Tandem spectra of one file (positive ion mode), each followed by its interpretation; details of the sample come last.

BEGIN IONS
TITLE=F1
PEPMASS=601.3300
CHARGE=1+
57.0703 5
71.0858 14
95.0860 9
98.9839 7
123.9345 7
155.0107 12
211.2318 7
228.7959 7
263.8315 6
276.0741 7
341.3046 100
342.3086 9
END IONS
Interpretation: Likely the lipid LPI 18:0 (C27H53O12P, [M+H]+). Observed at 6.7 min.
Annotated peaks: 341.3046 = C21H41O3+ | 155.0107 = C3H8O5P+ | 98.9839 = H4O4P+ | 95.0860 = C7H11+ | 71.0858 = C5H11+ | 57.0703 = C4H9+

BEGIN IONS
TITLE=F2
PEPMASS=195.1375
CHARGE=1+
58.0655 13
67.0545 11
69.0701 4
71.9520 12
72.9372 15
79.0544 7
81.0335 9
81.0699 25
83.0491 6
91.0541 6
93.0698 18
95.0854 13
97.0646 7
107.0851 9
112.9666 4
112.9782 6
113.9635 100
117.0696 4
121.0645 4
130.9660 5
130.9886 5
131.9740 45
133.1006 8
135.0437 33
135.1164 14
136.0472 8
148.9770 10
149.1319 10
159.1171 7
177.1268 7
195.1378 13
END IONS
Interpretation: The ion is C12H19O2+. Some main peaks are unassigned, so the spectrum may be mixed. Observed at 6.7 min.

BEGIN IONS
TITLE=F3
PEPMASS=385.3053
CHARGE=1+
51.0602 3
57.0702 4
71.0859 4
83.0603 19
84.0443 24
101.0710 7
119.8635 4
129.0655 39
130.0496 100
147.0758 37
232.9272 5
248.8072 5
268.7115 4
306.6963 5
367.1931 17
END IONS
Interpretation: [M+H]+ of C21H40N2O4; probably Gln-C16:0, CCCCCCCCCCCCCCCC(=O)NC(CCC(N)=O)C(=O)O or a near isomer. Likely class: Carboxylic acids and derivatives. Observed at 6.7 min.
Annotated peaks: 147.0758 = C5H11N2O3+ | 130.0496 = C5H8NO3+ | 129.0655 = C5H9N2O2+ | 101.0710 = C4H9N2O+ | 84.0443 = C4H6NO+ | 83.0603 = C4H7N2+ | 71.0859 = C5H11+ | 57.0702 = C4H9+
Chance of each structure for C21H40N2O4 [M+H]+: Gln-C16:0, CCCCCCCCCCCCCCCC(=O)NC(CCC(N)=O)C(=O)O 0.88 | other 0.12

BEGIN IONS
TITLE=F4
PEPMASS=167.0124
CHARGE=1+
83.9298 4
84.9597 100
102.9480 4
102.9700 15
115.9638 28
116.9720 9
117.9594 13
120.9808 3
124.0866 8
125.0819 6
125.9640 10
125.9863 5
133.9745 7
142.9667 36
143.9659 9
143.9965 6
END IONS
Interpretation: Reads as inorganic or metal-containing ion. Observed at 6.7 min.

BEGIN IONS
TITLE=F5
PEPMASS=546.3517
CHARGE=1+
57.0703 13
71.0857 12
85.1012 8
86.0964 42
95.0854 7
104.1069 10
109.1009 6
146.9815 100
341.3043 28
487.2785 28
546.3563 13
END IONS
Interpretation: Ion C26H54NNaO7P+, likely [M+Na]+ of C26H54NO7P; structure open. Likely class: Glycerophospholipids. Observed at 6.7 min.
Annotated peaks: 546.3563 = precursor | 487.2785 = C23H45NaO7P+ (loss of C3H9N) | 341.3043 = C21H41O3+ | 146.9815 = C2H5NaO4P+ | 109.1009 = C8H13+ | 104.1069 = C5H14NO+ | 95.0854 = C7H11+ | 86.0964 = C5H12N+ | 85.1012 = C6H13+ | 71.0857 = C5H11+ | 57.0703 = C4H9+

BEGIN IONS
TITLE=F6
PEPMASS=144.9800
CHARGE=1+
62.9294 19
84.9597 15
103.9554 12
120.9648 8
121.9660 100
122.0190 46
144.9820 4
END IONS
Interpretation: Reads as inorganic or metal-containing ion. Observed at 6.7 min.

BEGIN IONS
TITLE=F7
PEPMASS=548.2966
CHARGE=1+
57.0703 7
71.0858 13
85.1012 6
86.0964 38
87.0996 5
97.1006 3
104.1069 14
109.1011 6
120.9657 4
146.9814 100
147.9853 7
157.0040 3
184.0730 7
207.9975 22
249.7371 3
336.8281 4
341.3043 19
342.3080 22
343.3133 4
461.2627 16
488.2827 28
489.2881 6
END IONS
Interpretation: Tentatively the lipid LPS 18:0 (C24H48NO9P, [M+Na]+). Observed at 6.7 min.
Annotated peaks: 461.2627 = C21H43NaO7P+ (loss of C3H5NO2) | 341.3043 = C21H41O3+ | 207.9975 = C3H8NNaO6P+ | 146.9814 = C2H5NaO4P+ | 109.1011 = C8H13+ | 104.1069 = C5H14NO+ | 86.0964 = C5H12N+ | 85.1012 = C6H13+ | 71.0858 = C5H11+ | 57.0703 = C4H9+

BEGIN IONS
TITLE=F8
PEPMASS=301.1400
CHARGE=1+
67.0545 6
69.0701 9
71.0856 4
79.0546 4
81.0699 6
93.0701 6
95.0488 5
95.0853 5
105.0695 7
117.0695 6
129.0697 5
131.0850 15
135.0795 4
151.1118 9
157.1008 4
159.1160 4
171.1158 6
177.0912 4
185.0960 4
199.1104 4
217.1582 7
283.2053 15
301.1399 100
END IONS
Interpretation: Tentative composition C16H22NaO4+. A better scan would help confirm this. Observed at 6.7 min.
Annotated peaks: 301.1399 = precursor | 217.1582 = C15H21O+ (loss of CHNaO3) | 185.0960 = C13H13O+ | 177.0912 = C11H13O2+ | 171.1158 = C13H15+ | 159.1160 = C12H15+ | 157.1008 = C12H13+ | 151.1118 = C10H15O+ | 135.0795 = C9H11O+ | 131.0850 = C10H11+ | 129.0697 = C10H9+ | 117.0695 = C9H9+ | 105.0695 = C8H9+ | 95.0853 = C7H11+ | 95.0488 = C6H7O+ | 93.0701 = C7H9+ | 81.0699 = C6H9+ | 79.0546 = C6H7+ | 71.0856 = C5H11+ | 69.0701 = C5H9+ | 67.0545 = C5H7+

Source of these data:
Organism or sample type: Mus musculus
Acquired on: Q Exactive
Preparation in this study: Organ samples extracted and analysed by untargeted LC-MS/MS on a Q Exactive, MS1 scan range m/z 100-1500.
Sample metadata: sex: female
Study: ABX 3D Mouse Plates 22-28
Tags: 3DMouse
